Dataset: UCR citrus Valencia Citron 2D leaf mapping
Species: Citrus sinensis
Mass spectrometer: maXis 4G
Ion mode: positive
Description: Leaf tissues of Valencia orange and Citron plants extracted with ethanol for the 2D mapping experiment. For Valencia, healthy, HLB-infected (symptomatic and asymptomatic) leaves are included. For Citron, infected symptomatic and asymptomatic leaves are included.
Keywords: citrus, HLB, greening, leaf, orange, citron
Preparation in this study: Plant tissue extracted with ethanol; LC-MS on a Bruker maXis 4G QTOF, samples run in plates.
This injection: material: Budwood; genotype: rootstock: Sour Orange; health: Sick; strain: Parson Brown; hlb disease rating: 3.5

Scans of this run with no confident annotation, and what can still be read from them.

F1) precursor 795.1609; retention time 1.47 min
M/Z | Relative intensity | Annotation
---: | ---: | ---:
409.073 | 999 | 
177.055 | 687 | C10H9O3+
233.028 | 326 | 
433.166 | 267 | 
410.081 | 262 | 
145.026 | 160 | C7H6NaO2+
265.149 | 141 | 
445.137 | 129 | C19H25O12+
411.079 | 121 | 
602.138 | 107 | 
Identity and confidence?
Ion formula C32H36NaO22+; adduct and structure open. A better scan would help confirm this. Estimated probability 0.95.

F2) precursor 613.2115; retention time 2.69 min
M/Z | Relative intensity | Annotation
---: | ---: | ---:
613.213 | 999 | precursor
303.086 | 500 | C16H15O6+
129.056 | 203 | C6H9O3+
207.067 | 105 | 
304.092 | 78 | 
208.066 | 71 | 
175.039 | 69 | C10H7O3+
315.117 | 63 | C25H15+
451.126 | 63 | C21H23O11+
153.021 | 61 | 
What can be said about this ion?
Likely formula C28H36O15 ([M+H]+, ion C28H37O15+). Class: Flavonoids. A better scan would help confirm this. Estimated probability 0.86.

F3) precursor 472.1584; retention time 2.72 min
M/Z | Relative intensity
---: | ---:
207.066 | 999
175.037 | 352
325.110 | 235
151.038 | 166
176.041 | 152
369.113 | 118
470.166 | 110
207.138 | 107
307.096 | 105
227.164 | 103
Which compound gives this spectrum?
No confident match or formula.

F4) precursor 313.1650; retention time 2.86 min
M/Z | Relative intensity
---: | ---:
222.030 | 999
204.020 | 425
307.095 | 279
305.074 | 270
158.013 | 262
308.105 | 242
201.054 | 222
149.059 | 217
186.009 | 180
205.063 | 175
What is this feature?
Unassigned.

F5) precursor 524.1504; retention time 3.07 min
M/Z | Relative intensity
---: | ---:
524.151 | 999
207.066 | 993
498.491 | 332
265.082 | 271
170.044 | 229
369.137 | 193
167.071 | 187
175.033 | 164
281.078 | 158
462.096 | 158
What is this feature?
Ion formula probably C24H27O13+. The selected precursor is its M+1 isotope peak.

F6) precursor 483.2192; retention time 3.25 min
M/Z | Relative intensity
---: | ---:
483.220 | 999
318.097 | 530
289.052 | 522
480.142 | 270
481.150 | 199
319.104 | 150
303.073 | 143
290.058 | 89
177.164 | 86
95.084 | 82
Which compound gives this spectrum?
Ion formula C22H36NaO10+; adduct and structure open. Another ion of the same compound would help confirm this.

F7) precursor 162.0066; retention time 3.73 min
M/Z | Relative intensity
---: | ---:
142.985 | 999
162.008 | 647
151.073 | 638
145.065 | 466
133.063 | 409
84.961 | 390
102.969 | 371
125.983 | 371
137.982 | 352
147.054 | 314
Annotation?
No annotation.

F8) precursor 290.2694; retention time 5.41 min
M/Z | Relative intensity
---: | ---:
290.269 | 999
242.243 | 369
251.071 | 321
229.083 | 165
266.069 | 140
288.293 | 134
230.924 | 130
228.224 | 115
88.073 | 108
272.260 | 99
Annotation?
Neutral losses: H2O to 272.260.

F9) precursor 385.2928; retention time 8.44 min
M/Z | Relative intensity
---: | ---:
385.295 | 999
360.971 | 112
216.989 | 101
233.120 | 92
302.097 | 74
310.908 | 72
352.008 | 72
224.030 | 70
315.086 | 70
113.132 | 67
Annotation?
By mass alone: 113.132 C8H17+.

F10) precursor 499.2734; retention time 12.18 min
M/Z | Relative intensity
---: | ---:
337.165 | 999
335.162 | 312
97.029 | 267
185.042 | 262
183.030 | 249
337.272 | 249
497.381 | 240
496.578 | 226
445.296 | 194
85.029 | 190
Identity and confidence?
By mass alone: 97.029 C5H5O2+, 85.029 C4H5O2+.
